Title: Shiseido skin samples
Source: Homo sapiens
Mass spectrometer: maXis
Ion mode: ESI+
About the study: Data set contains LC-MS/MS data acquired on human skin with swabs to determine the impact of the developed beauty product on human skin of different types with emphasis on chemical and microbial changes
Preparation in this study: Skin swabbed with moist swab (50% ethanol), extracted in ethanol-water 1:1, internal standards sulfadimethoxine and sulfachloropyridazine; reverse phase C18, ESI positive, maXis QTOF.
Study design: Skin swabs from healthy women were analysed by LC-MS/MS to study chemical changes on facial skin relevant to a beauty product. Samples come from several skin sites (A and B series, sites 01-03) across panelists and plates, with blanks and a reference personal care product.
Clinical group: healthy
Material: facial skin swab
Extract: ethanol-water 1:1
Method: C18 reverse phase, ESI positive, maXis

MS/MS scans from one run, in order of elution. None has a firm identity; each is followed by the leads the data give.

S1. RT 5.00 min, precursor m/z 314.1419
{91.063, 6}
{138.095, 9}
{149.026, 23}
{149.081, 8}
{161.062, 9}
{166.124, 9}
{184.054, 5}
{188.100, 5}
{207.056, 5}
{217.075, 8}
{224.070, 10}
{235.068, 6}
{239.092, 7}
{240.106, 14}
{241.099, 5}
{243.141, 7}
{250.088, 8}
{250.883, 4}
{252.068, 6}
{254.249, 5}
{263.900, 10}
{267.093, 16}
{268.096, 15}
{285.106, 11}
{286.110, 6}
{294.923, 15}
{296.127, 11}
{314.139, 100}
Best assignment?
[M+H]+ of C18H19NO4; a weak lead is 2-[4-(Diethylamino)-2-hydroxybenzoyl]benzoic acid, CCN(CC)c1ccc(C(=O)c2ccccc2C(=O)O)c(O)c1 or something close to it.
Fragment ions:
- 314.139 precursor
- 296.127 C18H18NO3+ (H2O lost)
- 286.110 C16H16NO4+ (C2H4 lost)
- 268.096 C16H14NO3+ (C2H6O lost)
- 252.068 C15H10NO3+ (C3H10O lost)
- 250.088 C16H12NO2+ (C2H8O2 lost)
- 243.141 C16H19O2+ (C2HNO2 lost)
- 224.070 C14H10NO2+ (C4H10O2 lost)
- 166.124 C10H16NO+ (C8H4O3 lost)
- 161.062 C10H9O2+ (C8H11NO2 lost)
- 149.081 C6H13O4+ (C12H7N lost)
Possible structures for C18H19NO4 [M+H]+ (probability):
- 2-[4-(Diethylamino)-2-hydroxybenzoyl]benzoic acid, CCN(CC)c1ccc(C(=O)c2ccccc2C(=O)O)c(O)c1 (43%)
- 2-[5-(diethylamino)-2-hydroxybenzoyl]benzoic acid, CCN(CC)c1ccc(O)c(C(=O)c2ccccc2C(=O)O)c1 (4%)
- not listed (53%)

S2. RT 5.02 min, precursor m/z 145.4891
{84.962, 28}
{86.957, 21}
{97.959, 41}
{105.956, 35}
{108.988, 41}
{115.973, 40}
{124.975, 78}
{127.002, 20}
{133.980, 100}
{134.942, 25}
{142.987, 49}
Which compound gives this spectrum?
Reads as inorganic or metal-containing ion.

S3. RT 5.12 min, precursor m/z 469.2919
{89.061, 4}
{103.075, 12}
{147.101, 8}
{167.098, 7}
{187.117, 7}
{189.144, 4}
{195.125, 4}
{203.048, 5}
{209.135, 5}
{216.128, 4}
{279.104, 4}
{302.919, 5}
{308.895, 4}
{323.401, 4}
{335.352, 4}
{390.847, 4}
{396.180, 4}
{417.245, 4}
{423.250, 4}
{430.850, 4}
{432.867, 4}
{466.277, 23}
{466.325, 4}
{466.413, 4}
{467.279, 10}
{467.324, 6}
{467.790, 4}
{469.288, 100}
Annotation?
Losses from the precursor: C2H6O to 423.250. By mass alone: 89.061 C4H9O2+. Often a marker: 89.061 (polyethylene glycol unit); isomers are possible. Formula: undetermined. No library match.

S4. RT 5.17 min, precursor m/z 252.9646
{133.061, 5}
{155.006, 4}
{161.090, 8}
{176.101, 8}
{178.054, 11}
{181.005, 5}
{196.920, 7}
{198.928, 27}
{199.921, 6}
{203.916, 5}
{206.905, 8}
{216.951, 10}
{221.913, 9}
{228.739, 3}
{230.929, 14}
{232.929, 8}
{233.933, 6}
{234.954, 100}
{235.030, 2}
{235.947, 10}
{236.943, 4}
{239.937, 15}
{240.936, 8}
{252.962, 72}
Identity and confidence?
Reads as inorganic or metal-containing ion. This scan alone may not settle the call.

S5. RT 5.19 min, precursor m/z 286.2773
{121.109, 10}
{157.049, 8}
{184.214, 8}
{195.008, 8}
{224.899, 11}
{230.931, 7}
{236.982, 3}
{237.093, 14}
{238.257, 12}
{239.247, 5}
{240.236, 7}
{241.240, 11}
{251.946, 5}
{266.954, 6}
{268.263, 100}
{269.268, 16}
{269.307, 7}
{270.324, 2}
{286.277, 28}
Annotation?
Tentative composition C17H36NO2+. This scan alone may not settle the call.
Fragment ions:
- 286.277 precursor
- 268.263 C17H34NO+ (H2O lost)

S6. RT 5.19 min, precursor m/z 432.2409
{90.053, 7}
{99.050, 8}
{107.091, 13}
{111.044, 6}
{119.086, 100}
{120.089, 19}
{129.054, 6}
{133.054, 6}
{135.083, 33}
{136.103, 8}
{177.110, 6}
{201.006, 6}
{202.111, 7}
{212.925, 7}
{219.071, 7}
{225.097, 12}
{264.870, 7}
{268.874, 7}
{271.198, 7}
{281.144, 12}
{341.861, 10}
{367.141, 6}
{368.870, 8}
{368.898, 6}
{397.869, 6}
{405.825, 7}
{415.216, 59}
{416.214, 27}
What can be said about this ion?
Tentative composition C24H34NO6+.
Fragment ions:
- 415.216 C24H31O6+ (NH3 lost)
- 129.054 C6H9O3+
- 119.086 C9H11+
- 111.044 C6H7O2+

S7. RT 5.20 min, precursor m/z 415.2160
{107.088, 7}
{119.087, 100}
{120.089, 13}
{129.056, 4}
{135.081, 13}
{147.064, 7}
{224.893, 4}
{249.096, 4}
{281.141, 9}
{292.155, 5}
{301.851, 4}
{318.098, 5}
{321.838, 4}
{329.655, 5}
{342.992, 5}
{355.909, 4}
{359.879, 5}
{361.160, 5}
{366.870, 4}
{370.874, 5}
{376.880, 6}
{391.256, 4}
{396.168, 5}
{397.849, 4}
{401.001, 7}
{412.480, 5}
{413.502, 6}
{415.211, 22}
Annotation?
C24H31O6+; most likely C24H30O6 as [M+H]+. No structure assigned. This scan alone may not settle the call.
Fragment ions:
- 415.211 precursor
- 281.141 C15H21O5+ (C9H10O lost)
- 147.064 C6H11O4+
- 135.081 C9H11O+
- 129.056 C6H9O3+
- 119.087 C9H11+

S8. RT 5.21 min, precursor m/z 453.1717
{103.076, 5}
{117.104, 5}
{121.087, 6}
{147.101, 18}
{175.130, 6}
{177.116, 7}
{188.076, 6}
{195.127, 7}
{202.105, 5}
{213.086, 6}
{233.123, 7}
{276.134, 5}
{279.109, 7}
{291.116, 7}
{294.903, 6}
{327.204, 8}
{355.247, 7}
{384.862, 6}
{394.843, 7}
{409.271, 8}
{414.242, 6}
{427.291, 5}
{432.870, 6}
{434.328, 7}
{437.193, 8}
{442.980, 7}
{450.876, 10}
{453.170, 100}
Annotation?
Losses from the precursor: C6H10O5 to 291.116. By mass alone: 117.104 C5H13N2O+. Formula: undetermined. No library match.

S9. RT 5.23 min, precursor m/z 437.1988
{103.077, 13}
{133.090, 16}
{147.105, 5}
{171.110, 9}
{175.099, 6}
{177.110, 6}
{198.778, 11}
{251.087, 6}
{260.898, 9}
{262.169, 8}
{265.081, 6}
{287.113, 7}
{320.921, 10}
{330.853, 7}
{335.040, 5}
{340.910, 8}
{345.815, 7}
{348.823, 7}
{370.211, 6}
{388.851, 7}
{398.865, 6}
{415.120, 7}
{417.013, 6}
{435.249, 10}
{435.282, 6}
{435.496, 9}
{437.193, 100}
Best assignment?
Tentative composition C24H30NaO6+. Another ion of the same compound would help confirm this.

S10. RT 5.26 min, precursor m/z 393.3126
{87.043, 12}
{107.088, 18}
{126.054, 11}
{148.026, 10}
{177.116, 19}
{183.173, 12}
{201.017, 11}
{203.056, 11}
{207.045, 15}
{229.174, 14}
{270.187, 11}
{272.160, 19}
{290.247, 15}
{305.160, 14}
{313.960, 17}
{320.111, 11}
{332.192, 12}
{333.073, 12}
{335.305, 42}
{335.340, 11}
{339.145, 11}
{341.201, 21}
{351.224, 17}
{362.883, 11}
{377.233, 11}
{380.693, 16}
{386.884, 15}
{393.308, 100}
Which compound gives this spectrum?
Tentative composition C21H42N2NaO3+. This scan alone may not settle the call.

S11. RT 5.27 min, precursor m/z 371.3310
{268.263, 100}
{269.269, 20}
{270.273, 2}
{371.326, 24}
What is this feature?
Tentative composition C21H43N2O3+.
Fragment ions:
- 371.326 precursor
- 268.263 C17H34NO+ (C4H9NO2 lost)

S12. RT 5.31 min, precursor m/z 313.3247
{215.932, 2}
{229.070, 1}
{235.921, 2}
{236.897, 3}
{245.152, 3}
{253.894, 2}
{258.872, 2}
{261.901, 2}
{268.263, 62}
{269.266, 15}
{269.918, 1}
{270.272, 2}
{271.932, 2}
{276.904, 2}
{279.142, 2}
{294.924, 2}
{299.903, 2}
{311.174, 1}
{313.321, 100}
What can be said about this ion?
Tentative composition C19H41N2O+. This scan alone may not settle the call.
Fragment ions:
- 313.321 precursor
- 268.263 C17H34NO+ (C2H7N lost)
Possible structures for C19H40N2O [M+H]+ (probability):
- N-[3-(dimethylamino)propyl]tetradecanamide, CCCCCCCCCCCCCC(=O)NCCCN(C)C (12%)
- N-[2-(dimethylamino)ethyl]pentadecanamide, CCCCCCCCCCCCCCC(=O)NCCN(C)C (6%)
- not listed (82%)

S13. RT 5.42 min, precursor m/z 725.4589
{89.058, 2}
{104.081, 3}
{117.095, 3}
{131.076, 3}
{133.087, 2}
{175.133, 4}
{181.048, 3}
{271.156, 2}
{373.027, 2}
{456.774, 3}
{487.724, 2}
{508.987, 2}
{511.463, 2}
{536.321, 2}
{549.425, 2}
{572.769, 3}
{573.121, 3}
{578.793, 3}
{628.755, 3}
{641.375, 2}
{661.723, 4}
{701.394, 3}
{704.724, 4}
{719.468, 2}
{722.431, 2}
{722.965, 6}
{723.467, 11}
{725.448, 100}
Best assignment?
Losses from the precursor: C6H8O6 to 549.425. By mass alone: 104.081 C3H10N3O+. Formula: undetermined. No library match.

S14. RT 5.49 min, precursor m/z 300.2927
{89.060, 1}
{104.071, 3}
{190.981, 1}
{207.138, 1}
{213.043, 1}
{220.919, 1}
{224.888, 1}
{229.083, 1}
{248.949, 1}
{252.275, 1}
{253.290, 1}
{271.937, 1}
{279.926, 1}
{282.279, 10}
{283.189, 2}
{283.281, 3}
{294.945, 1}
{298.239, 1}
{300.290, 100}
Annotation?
C18H38NO2+; most likely C18H37NO2 as [M+H]+. No structure assigned.
Fragment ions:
- 300.290 precursor
- 282.279 C18H36NO+ (H2O lost)
- 104.071 C4H10NO2+ (C14H28 lost)

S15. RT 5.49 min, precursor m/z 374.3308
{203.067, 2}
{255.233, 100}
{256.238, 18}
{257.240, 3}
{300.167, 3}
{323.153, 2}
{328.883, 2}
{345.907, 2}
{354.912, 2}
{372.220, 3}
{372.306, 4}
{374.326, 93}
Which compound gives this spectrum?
[M]+ of C21H44NO4; a weak lead is bis(2-hydroxyethyl)-methyl-(2-tetradecanoyloxyethyl)azanium, CCCCCCCCCCCCCC(=O)OCC[N+](C)(CCO)CCO or something close to it. This scan alone may not settle the call.
Fragment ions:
- 374.326 precursor
- 255.233 C16H31O2+ (C5H13NO2 lost)
Possible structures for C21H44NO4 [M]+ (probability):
- bis(2-hydroxyethyl)-methyl-(2-tetradecanoyloxyethyl)azanium, CCCCCCCCCCCCCC(=O)OCC[N+](C)(CCO)CCO (56%)
- not listed (44%)
